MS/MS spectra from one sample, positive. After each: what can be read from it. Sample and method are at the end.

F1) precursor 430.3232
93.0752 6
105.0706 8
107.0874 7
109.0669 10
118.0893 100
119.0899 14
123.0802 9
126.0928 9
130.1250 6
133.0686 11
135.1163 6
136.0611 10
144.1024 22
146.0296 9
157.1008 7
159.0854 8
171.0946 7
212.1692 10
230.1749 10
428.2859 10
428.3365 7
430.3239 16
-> Fragments with one fitting formula: 126.0928 C7H12NO+, 105.0706 C8H9+. Observed at 276 s.

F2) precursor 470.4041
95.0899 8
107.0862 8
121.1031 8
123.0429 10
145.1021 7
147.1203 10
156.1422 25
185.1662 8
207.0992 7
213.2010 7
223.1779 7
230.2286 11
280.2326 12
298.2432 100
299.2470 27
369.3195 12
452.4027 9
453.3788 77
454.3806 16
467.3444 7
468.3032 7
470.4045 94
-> Neutral losses: NH3 to 453.3788. Fragments with one fitting formula: 145.1021 C11H13+, 107.0862 C8H11+. Observed at 292 s.

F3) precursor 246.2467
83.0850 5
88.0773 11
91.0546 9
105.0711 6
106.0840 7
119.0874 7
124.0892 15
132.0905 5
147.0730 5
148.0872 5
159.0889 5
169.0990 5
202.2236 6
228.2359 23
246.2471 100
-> Neutral losses: H2O to 228.2359. Observed at 276 s.

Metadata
Organism or sample type: Ceratotherium simum simum
Instrument: maXis
Preparation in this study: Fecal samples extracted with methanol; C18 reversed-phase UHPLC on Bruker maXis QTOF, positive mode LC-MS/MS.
This injection: extract: methanol; material: feces; method: C18 UHPLC, Bruker maXis QTOF, positive mode
Title: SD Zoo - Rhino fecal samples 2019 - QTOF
